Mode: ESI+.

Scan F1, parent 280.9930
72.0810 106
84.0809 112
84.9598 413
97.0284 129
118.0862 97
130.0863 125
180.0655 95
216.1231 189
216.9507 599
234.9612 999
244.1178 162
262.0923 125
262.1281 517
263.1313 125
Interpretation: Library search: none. No confident formula. By mass alone: 72.0810 C4H10N+. Observed at 16 s.

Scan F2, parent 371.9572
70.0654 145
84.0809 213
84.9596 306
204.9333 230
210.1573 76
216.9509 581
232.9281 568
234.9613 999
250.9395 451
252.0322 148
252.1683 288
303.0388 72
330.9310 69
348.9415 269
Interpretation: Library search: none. No confident formula. By mass alone: 84.0809 C5H10N+, 70.0654 C4H8N+. Possible markers: 84.0809 (lysine or pipecolate immonium). Observed at 16 s.

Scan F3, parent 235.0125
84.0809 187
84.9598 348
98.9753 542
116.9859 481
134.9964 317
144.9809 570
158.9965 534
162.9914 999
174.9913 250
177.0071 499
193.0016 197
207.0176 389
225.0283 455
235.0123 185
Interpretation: Likely calcium adduct ion: CaC6H11O7+. (p = 0.51). Observed at 18 s.

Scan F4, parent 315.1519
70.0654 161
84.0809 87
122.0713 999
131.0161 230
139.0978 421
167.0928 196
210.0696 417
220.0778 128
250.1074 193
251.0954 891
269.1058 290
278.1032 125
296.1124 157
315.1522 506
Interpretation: Composition C12H24N2NaO6+; not identified further. This ion alone may not settle the call. Observed at 20 s.

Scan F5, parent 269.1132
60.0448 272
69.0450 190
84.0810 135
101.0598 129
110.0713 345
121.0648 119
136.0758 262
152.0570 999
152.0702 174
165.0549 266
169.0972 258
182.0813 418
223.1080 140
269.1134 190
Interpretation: [M+H]+ of C12H16N2O5; a weak lead is Ser-Tyr, NC(CO)C(=O)NC(Cc1ccc(O)cc1)C(=O)O or something close to it. (p = 0.65). Observed at 26 s.
Peak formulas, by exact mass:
- m/z 60.0448 C2H6NO+
- m/z 69.0450 C3H5N2+
- m/z 84.0810 C5H10N+
- m/z 101.0598 C5H9O2+
- m/z 121.0648 C8H9O+
- m/z 136.0758 C8H10NO+
- m/z 152.0702 C8H10NO2+
- m/z 165.0549 C9H9O3+
- m/z 169.0972 C8H13N2O2+
- m/z 182.0813 C9H12NO3+ (loss of C3H5NO2)
- m/z 223.1080 C11H15N2O3+ (loss of CH2O2)
- m/z 269.1134 precursor
Possible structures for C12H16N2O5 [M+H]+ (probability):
- Ser-Tyr, NC(CO)C(=O)NC(Cc1ccc(O)cc1)C(=O)O: 0.65
- something else: 0.35

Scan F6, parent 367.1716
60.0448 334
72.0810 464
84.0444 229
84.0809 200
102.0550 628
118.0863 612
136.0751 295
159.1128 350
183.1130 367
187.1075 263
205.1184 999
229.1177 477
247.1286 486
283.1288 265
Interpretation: C14H27N2O9+; most likely C14H26N2O9 as [M+H]+. No structure assigned. (p = 0.77). Observed at 27 s.
Peak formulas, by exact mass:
- m/z 60.0448 C2H6NO+
- m/z 72.0810 C4H10N+
- m/z 84.0444 C4H6NO+
- m/z 84.0809 C5H10N+
- m/z 102.0550 C4H8NO2+
- m/z 118.0863 C5H12NO2+
- m/z 136.0751 C8H10NO+
- m/z 159.1128 C7H15N2O2+
- m/z 183.1130 C9H15N2O2+
- m/z 187.1075 C8H15N2O3+
- m/z 205.1184 C8H17N2O4+
- m/z 229.1177 C10H17N2O4+
- m/z 247.1286 C10H19N2O5+
- m/z 283.1288 C13H19N2O5+ (loss of CH8O4)

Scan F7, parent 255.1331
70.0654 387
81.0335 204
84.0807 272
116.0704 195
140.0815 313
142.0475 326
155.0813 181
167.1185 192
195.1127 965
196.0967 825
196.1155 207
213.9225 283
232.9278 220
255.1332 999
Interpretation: Tentative composition C12H19N2O4+. This ion alone may not settle the call. (p = 0.70). Observed at 33 s.
Peak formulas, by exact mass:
- m/z 70.0654 C4H8N+
- m/z 81.0335 C5H5O+
- m/z 84.0807 C5H10N+
- m/z 116.0704 C5H10NO2+
- m/z 155.0813 C7H11N2O2+
- m/z 167.1185 C9H15N2O+ (loss of C3H4O3)
- m/z 195.1127 C10H15N2O2+ (loss of C2H4O2)
- m/z 196.0967 C10H14NO3+ (loss of C2H5NO)
- m/z 255.1332 precursor

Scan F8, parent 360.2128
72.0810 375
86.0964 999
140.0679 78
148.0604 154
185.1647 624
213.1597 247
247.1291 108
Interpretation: [M+H]+ of C16H29N3O6; a weak lead is Ile-Val-Glu, CCC(C)C(N)C(=O)NC(C(=O)NC(CCC(=O)O)C(=O)O)C(C)C or something close to it. Class: Polypeptides. (p = 0.51). Observed at 33 s.
Peak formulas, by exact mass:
- m/z 72.0810 C4H10N+
- m/z 86.0964 C5H12N+
- m/z 148.0604 C5H10NO4+
- m/z 185.1647 C10H21N2O+
- m/z 213.1597 C11H21N2O2+
- m/z 247.1291 C10H19N2O5+
Possible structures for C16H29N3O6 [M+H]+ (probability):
- Leu-Val-Glu, CC(C)CC(N)C(=O)NC(C(=O)NC(CCC(=O)O)C(=O)O)C(C)C: 0.18
- Ile-Val-Glu, CCC(C)C(N)C(=O)NC(C(=O)NC(CCC(=O)O)C(=O)O)C(C)C: 0.09
- Val-Leu-Glu, CC(C)CC(NC(=O)C(N)C(C)C)C(=O)NC(CCC(=O)O)C(=O)O: 0.04
- something else: 0.69

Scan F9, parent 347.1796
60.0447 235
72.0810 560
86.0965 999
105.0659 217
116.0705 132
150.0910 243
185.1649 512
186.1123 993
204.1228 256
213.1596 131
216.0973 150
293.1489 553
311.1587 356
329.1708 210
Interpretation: C15H27N2O7+; most likely C15H26N2O7 as [M+H]+. No structure assigned. (p = 0.74). Observed at 35 s.
Peak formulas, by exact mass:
- m/z 60.0447 C2H6NO+
- m/z 72.0810 C4H10N+
- m/z 86.0965 C5H12N+
- m/z 105.0659 C3H9N2O2+
- m/z 116.0705 C5H10NO2+
- m/z 150.0910 C9H12NO+
- m/z 185.1649 C10H21N2O+
- m/z 186.1123 C9H16NO3+
- m/z 204.1228 C9H18NO4+
- m/z 213.1596 C11H21N2O2+
- m/z 293.1489 C15H21N2O4+ (loss of 3 H2O)
- m/z 311.1587 C15H23N2O5+ (loss of 2 H2O)
- m/z 329.1708 C15H25N2O6+ (loss of H2O)

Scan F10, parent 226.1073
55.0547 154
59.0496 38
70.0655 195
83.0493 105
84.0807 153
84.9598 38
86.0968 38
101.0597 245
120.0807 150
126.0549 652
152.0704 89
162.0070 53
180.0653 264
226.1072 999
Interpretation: C11H16NO4+; most likely C11H15NO4 as [M+H]+. No structure assigned. (p = 0.84). Observed at 35 s.
Peak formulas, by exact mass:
- m/z 55.0547 C4H7+
- m/z 59.0496 C3H7O+
- m/z 70.0655 C4H8N+
- m/z 83.0493 C5H7O+
- m/z 84.0807 C5H10N+
- m/z 86.0968 C5H12N+
- m/z 101.0597 C5H9O2+
- m/z 120.0807 C8H10N+
- m/z 126.0549 C6H8NO2+
- m/z 152.0704 C8H10NO2+ (loss of C3H6O2)
- m/z 180.0653 C9H10NO3+ (loss of C2H6O)
- m/z 226.1072 precursor
Possible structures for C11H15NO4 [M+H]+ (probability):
- 5-(3-hydroxy-2-methyl-4-oxo-1-pyridinyl)pentanoic acid, Cc1c(O)c(=O)ccn1CCCCC(=O)O: 0.09
- Cc1cc(O)cc(=O)n1CCCCC(=O)O (in silico): 0.05
- something else: 0.86

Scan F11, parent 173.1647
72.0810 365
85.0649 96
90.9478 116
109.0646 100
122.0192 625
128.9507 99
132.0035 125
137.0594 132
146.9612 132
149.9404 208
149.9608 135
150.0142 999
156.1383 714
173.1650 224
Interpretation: C9H21N2O+; most likely C9H20N2O as [M+H]+. No structure assigned. Much of the strong signal is not assigned to this ion. Observed at 37 s.

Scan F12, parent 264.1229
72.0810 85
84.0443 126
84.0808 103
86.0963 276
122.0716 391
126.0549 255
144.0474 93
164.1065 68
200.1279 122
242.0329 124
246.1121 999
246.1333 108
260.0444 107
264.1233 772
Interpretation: Tentative composition C14H18NO4+. (p = 0.75). Observed at 40 s.
Peak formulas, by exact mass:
- m/z 72.0810 C4H10N+
- m/z 84.0443 C4H6NO+
- m/z 84.0808 C5H10N+
- m/z 86.0963 C5H12N+
- m/z 126.0549 C6H8NO2+
- m/z 164.1065 C10H14NO+
- m/z 246.1121 C14H16NO3+ (loss of H2O)
- m/z 264.1233 precursor

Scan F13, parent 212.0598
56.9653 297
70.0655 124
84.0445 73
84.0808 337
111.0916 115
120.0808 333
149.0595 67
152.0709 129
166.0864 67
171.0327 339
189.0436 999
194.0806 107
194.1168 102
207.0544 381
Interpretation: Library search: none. No confident formula. By mass alone: 152.0709 C8H10NO2+, 120.0808 C8H10N+, 111.0916 C6H11N2+, 84.0808 C5H10N+, 84.0445 C4H6NO+, 70.0655 C4H8N+. Possible markers: 120.0808 (phenylalanine immonium), 84.0808 (lysine or pipecolate immonium). Observed at 42 s.

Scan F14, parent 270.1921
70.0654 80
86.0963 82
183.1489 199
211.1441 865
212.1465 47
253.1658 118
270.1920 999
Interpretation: [M+H]+ of C12H23N5O2; a weak lead is cyclo(L-Leu-Arg), CC(C)CC1NC(=O)C(CCCNC(=N)N)NC1=O or something close to it. Class: Carboxylic acids and derivatives. (p = 0.52). Observed at 42 s.
Peak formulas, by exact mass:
- m/z 70.0654 C4H8N+
- m/z 86.0963 C5H12N+
- m/z 183.1489 C10H19N2O+ (loss of C2H5N3O)
- m/z 211.1441 C11H19N2O2+ (loss of CH5N3)
- m/z 253.1658 C12H21N4O2+ (loss of NH3)
- m/z 270.1920 precursor
Possible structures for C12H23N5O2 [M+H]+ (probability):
- cyclo(L-Leu-Arg), CC(C)CC1NC(=O)C(CCCNC(=N)N)NC1=O: 0.44
- CCC(C)C1NC(=O)C(CCCNC(=N)N)NC1=O (in silico): 0.07
- something else: 0.49

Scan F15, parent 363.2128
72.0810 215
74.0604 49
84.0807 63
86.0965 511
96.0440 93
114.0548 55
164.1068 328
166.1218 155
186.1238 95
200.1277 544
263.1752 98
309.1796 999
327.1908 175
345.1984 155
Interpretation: C16H31N2O7+; most likely C16H30N2O7 as [M+H]+. No structure assigned. (p = 0.76). Observed at 43 s.
Peak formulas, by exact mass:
- m/z 72.0810 C4H10N+
- m/z 74.0604 C3H8NO+
- m/z 84.0807 C5H10N+
- m/z 86.0965 C5H12N+
- m/z 96.0440 C5H6NO+
- m/z 114.0548 C5H8NO2+
- m/z 164.1068 C10H14NO+
- m/z 166.1218 C10H16NO+
- m/z 200.1277 C10H18NO3+
- m/z 263.1752 C15H23N2O2+
- m/z 309.1796 C16H25N2O4+ (loss of 3 H2O)
- m/z 327.1908 C16H27N2O5+ (loss of 2 H2O)

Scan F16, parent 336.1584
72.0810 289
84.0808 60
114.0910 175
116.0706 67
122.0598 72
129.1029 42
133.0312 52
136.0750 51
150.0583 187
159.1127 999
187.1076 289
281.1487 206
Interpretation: [M+H]+ of C13H25N3O5S; a weak lead is Ser-Val-Met, CSCCC(NC(=O)C(NC(=O)C(N)CO)C(C)C)C(=O)O or something close to it. (p = 0.61). Observed at 45 s.
Peak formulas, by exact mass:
- m/z 72.0810 C4H10N+
- m/z 84.0808 C5H10N+
- m/z 114.0910 C6H12NO+
- m/z 116.0706 C5H10NO2+
- m/z 122.0598 C7H8NO+
- m/z 129.1029 C6H13N2O+
- m/z 133.0312 C5H9O2S+
- m/z 136.0750 C8H10NO+
- m/z 150.0583 C5H12NO2S+
- m/z 159.1127 C7H15N2O2+
- m/z 187.1076 C8H15N2O3+
Possible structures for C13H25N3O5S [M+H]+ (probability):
- Ser-Val-Met, CSCCC(NC(=O)C(NC(=O)C(N)CO)C(C)C)C(=O)O: 0.61
- something else: 0.39

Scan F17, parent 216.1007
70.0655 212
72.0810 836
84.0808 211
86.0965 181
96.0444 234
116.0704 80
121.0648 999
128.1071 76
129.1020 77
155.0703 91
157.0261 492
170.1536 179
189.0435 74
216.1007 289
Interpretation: Tentative composition C13H14NO2+. This scan alone may not settle the call. Observed at 45 s.

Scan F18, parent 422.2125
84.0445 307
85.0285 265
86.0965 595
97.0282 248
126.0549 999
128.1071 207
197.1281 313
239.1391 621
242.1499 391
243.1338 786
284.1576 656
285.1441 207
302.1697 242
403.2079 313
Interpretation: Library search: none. Formula candidates: C17H32N3O9+ 0.20. Losses from the precursor: C6H12O6 to 242.1499. By mass alone: 128.1071 C7H14NO+, 126.0549 C6H8NO2+, 86.0965 C5H12N+, 85.0285 C4H5O2+, 84.0445 C4H6NO+. Possible markers: 86.0965 (leucine or isoleucine immonium), 84.0445 (glutamate or glutamine fragment). Observed at 49 s.

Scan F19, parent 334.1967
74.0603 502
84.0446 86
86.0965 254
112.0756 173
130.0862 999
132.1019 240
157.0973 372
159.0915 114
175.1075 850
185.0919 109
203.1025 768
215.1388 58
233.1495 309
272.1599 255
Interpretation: [M+H]+ of C14H27N3O6; a weak lead is Thr-Thr-Leu, CC(C)CC(NC(=O)C(NC(=O)C(N)C(C)O)C(C)O)C(=O)O or something close to it. (p = 0.51). Observed at 54 s.
Peak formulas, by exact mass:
- m/z 74.0603 C3H8NO+
- m/z 84.0446 C4H6NO+
- m/z 86.0965 C5H12N+
- m/z 112.0756 C6H10NO+
- m/z 130.0862 C6H12NO2+
- m/z 132.1019 C6H14NO2+
- m/z 157.0973 C7H13N2O2+
- m/z 159.0915 C10H11N2+
- m/z 175.1075 C7H15N2O3+
- m/z 185.0919 C8H13N2O3+
- m/z 203.1025 C8H15N2O4+
- m/z 215.1388 C10H19N2O3+
- m/z 233.1495 C10H21N2O4+
- m/z 272.1599 C12H22N3O4+ (loss of C2H6O2)
Possible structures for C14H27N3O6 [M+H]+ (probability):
- Thr-Thr-Leu, CC(C)CC(NC(=O)C(NC(=O)C(N)C(C)O)C(C)O)C(=O)O: 0.15
- Thr-Thr-Ile, CCC(C)C(NC(=O)C(NC(=O)C(N)C(C)O)C(C)O)C(=O)O: 0.11
- something else: 0.74

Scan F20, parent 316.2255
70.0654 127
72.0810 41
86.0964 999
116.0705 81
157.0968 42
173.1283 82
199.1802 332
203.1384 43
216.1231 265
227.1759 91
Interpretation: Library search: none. No confident formula. By mass alone: 116.0705 C5H10NO2+, 86.0964 C5H12N+, 70.0654 C4H8N+. Possible markers: 86.0964 (leucine or isoleucine immonium). Observed at 69 s.

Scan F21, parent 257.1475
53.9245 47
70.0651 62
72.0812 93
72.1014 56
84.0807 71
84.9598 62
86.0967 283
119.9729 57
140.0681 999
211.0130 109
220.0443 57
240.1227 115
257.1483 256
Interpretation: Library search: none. No confident formula. By mass alone: 86.0967 C5H12N+, 84.0807 C5H10N+, 72.0812 C4H10N+, 70.0651 C4H8N+. Possible markers: 86.0967 (leucine or isoleucine immonium). Observed at 71 s.

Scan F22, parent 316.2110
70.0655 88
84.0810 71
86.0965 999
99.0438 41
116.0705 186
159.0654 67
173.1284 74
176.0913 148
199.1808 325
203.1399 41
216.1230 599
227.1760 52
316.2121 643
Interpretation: [M+H]+ of C16H29NO5; best candidate, uncertain: COC(=O)CCC(=O)OCCN1C(C)(C)CC(O)CC1(C)C. This scan alone may not settle the call. (p = 0.51). Observed at 74 s.
Peak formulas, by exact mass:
- m/z 70.0655 C4H8N+
- m/z 84.0810 C5H10N+
- m/z 86.0965 C5H12N+
- m/z 99.0438 C5H7O2+
- m/z 116.0705 C5H10NO2+
- m/z 159.0654 C7H11O4+
- m/z 176.0913 C7H14NO4+
- m/z 216.1230 C10H18NO4+
- m/z 316.2121 precursor
Possible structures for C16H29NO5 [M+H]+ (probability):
- COC(=O)CCC(=O)OCCN1C(C)(C)CC(O)CC1(C)C: 0.51
- C=C(CC(=O)OC)OOCCN1C(C)(C)CC(O)CC1(C)C: 0.03
- something else: 0.46

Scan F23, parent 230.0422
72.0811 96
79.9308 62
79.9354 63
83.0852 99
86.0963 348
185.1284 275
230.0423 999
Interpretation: Composition C10H9NNaO4+; not identified further. This ion alone may not settle the call. Observed at 88 s.

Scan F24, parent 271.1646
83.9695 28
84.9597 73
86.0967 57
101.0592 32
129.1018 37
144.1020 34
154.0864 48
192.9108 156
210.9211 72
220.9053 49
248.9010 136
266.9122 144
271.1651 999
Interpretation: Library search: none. No confident formula. By mass alone: 154.0864 C8H12NO2+, 144.1020 C7H14NO2+, 86.0967 C5H12N+. Possible markers: 86.0967 (leucine or isoleucine immonium). Observed at 90 s.

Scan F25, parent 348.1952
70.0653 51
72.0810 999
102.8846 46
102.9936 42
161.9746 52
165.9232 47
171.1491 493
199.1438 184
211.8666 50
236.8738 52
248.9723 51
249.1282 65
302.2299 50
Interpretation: [M+H]+ of C15H29N3O4S; a weak lead is Val-Val-Met, CSCCC(NC(=O)C(NC(=O)C(N)C(C)C)C(C)C)C(=O)O or something close to it. (p = 0.51). Observed at 90 s.
Peak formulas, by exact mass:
- m/z 70.0653 C4H8N+
- m/z 72.0810 C4H10N+
- m/z 171.1491 C9H19N2O+
- m/z 199.1438 C10H19N2O2+
Possible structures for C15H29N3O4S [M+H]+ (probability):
- Val-Val-Met, CSCCC(NC(=O)C(NC(=O)C(N)C(C)C)C(C)C)C(=O)O: 0.51
- something else: 0.49

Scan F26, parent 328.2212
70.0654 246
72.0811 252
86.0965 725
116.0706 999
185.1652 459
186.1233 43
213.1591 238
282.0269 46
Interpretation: [M+H]+ of C16H29N3O4; a weak lead is Leu-Val-Pro, CC(C)CC(N)C(=O)NC(C(=O)N1CCCC1C(=O)O)C(C)C or something close to it. Class: Carboxylic acids and derivatives. (p = 0.52). Observed at 94 s.
Peak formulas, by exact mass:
- m/z 70.0654 C4H8N+
- m/z 72.0811 C4H10N+
- m/z 86.0965 C5H12N+
- m/z 116.0706 C5H10NO2+
- m/z 185.1652 C10H21N2O+
- m/z 186.1233 C8H16N3O2+
- m/z 213.1591 C11H21N2O2+
Possible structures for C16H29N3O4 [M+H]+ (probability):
- Ile-Val-Pro, CCC(C)C(N)C(=O)NC(C(=O)N1CCCC1C(=O)O)C(C)C: 0.10
- Val-Ile-Pro, CCC(C)C(NC(=O)C(N)C(C)C)C(=O)N1CCCC1C(=O)O: 0.08
- Leu-Val-Pro, CC(C)CC(N)C(=O)NC(C(=O)N1CCCC1C(=O)O)C(C)C: 0.06
- Val-Leu-Pro, CC(C)CC(NC(=O)C(N)C(C)C)C(=O)N1CCCC1C(=O)O: 0.04
- something else: 0.72

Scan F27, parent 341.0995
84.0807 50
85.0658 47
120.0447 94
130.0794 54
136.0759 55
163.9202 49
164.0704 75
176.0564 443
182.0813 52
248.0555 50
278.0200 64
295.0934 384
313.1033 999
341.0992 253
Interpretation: [M+H]+ of C15H12N6O4; best candidate, uncertain: Nc1nc2ncc(CN(C=O)c3ccc(C(=O)O)cc3)nc2c(=O)[nH]1. (p = 0.53). Observed at 117 s.
Peak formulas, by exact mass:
- m/z 120.0447 C7H6NO+
- m/z 164.0704 C9H10NO2+
- m/z 176.0564 C7H6N5O+
- m/z 295.0934 C14H11N6O2+ (loss of CH2O2)
- m/z 313.1033 C14H13N6O3+ (loss of CO)
- m/z 341.0992 precursor
Possible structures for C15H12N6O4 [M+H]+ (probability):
- Nc1nc2ncc(CN(C=O)c3ccc(C(=O)O)cc3)nc2c(=O)[nH]1: 0.53
- Nc1nc2ncc(CNc3ccc(C(=O)C(=O)O)cc3)nc2c(=O)[nH]1: 0.05
- something else: 0.42

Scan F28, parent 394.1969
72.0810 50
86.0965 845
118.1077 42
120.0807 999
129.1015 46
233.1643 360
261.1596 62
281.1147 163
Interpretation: [M+H]+ of C19H27N3O6; a weak lead is Ile-Phe-Asp, CCC(C)C(N)C(=O)NC(Cc1ccccc1)C(=O)NC(CC(=O)O)C(=O)O or something close to it. Class: Carboxylic acids and derivatives. (p = 0.52). Observed at 126 s.
Peak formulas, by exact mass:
- m/z 72.0810 C4H10N+
- m/z 86.0965 C5H12N+
- m/z 120.0807 C8H10N+
- m/z 129.1015 C6H13N2O+
- m/z 233.1643 C14H21N2O+
- m/z 261.1596 C15H21N2O2+
- m/z 281.1147 C16H15N3O2+•
Possible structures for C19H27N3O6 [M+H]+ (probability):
- Ile-Phe-Asp, CCC(C)C(N)C(=O)NC(Cc1ccccc1)C(=O)NC(CC(=O)O)C(=O)O: 0.52
- Leu-Phe-Asp, CC(C)CC(N)C(=O)NC(Cc1ccccc1)C(=O)NC(CC(=O)O)C(=O)O: 0.09
- something else: 0.39

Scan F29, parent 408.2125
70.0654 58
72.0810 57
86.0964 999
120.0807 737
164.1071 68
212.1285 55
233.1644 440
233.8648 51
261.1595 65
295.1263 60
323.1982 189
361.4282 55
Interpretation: C20H30N3O6+; most likely C20H29N3O6 as [M+H]+. No structure assigned. (p = 0.97). Observed at 130 s.
Peak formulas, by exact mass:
- m/z 70.0654 C4H8N+
- m/z 72.0810 C4H10N+
- m/z 86.0964 C5H12N+
- m/z 120.0807 C8H10N+
- m/z 164.1071 C10H14NO+
- m/z 212.1285 C11H18NO3+
- m/z 233.1644 C14H21N2O+
- m/z 261.1595 C15H21N2O2+
Possible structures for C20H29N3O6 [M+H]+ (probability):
- Leu-Phe-Glu, CC(C)CC(N)C(=O)NC(Cc1ccccc1)C(=O)NC(CCC(=O)O)C(=O)O: 0.28
- Ile-Phe-Glu, CCC(C)C(N)C(=O)NC(Cc1ccccc1)C(=O)NC(CCC(=O)O)C(=O)O: 0.17
- something else: 0.55

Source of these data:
Source: Rattus norvegicus
MS platform: maXis
Material: feces
Method: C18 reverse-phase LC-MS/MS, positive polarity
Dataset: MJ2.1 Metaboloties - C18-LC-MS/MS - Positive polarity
